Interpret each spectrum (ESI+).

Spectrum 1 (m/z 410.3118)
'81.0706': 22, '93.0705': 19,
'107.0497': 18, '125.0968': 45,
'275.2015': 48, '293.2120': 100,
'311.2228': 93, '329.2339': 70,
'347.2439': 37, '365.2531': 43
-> Formula candidates: C20H44NO7+ 0.61. Under C20H44NO7+: main product ions: 347.2439 C18H35O6+, 329.2339 C18H33O5+, 311.2228 C18H31O4+, 293.2120 C18H29O3+, 125.0968 C8H13O+, 107.0497 C7H7O+, 93.0705 C7H9+, 81.0706 C6H9+. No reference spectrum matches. RT = 591 s

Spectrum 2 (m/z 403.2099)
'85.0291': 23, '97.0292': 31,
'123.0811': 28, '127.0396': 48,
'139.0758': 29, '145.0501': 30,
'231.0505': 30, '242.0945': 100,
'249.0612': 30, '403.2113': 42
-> Ion C18H36KO7+, likely [M+K]+ of C18H36O7; structure open. Another ion of the same compound would help confirm this. RT = 591 s.
Fragment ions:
m/z 403.2113 C18H36KO7+ precursor
m/z 145.0501 C6H9O4+
m/z 139.0758 C8H11O2+
m/z 127.0396 C6H7O3+
m/z 123.0811 C8H11O+
m/z 97.0292 C5H5O2+
m/z 85.0291 C4H5O2+

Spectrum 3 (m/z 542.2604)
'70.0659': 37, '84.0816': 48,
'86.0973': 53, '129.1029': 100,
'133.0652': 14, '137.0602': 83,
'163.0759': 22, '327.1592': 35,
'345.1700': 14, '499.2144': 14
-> The ion is C26H40NO11+. RT = 592 s.
Fragment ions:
m/z 163.0759 C10H11O2+
m/z 137.0602 C8H9O2+
m/z 133.0652 C9H9O+

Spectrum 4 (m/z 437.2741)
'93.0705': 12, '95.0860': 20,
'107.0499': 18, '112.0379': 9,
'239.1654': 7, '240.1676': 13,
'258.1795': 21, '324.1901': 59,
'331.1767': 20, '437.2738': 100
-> Ion C20H38N4NaO5+, likely [M+Na]+ of C20H38N4O5; structure open. Likely class: Polypeptides. Another ion of the same compound would help confirm this. RT = 593 s.
Fragment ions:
m/z 437.2738 C20H38N4NaO5+ precursor
m/z 258.1795 C10H25N3NaO3+
m/z 239.1654 C14H23O3+
m/z 112.0379 C3H7NNaO2+
m/z 107.0499 C7H7O+
m/z 95.0860 C7H11+
m/z 93.0705 C7H9+

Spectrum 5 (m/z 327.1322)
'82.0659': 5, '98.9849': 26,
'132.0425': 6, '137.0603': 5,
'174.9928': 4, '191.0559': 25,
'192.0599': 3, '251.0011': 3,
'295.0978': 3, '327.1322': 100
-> Tentative composition C16H20N2NaO4+. RT = 593 s.
Fragment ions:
m/z 327.1322 C16H20N2NaO4+ precursor
m/z 191.0559 C8H10NNaO3+•
m/z 137.0603 C8H9O2+
m/z 132.0425 C6H7NNaO+
m/z 82.0659 C5H8N+
Possible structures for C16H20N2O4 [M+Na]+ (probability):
Tomaymycin, CC=C1CC2C(OC)Nc3cc(O)c(OC)cc3C(=O)N2C1 (0.22)
none of these (0.78)

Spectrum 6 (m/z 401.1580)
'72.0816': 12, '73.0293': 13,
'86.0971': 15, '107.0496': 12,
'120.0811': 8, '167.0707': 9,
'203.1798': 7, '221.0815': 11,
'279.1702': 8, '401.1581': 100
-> Low-mass fragments fit 120.0811 C8H10N+, 107.0496 C7H7O+, 86.0971 C5H12N+, 73.0293 C3H5O2+, 72.0816 C4H10N+. No formula scored well. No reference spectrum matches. RT = 594 s

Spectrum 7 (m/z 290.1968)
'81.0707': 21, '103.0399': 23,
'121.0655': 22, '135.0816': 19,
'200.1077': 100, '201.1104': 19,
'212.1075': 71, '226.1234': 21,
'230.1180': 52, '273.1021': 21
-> Low-mass fragments fit 103.0399 C4H7O3+, 81.0707 C6H9+. No formula scored well. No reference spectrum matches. RT = 594 s

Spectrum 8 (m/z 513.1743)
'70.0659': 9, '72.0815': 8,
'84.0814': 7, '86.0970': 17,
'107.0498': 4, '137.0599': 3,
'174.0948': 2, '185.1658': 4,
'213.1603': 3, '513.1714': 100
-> Low-mass fragments fit 107.0498 C7H7O+, 86.0970 C5H12N+, 84.0814 C5H10N+, 72.0815 C4H10N+, 70.0659 C4H8N+. No formula scored well. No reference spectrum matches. RT = 594 s

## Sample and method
Sample origin: Cyrtopodium glutiniferum
MS platform: Q Exactive Plus
Preparation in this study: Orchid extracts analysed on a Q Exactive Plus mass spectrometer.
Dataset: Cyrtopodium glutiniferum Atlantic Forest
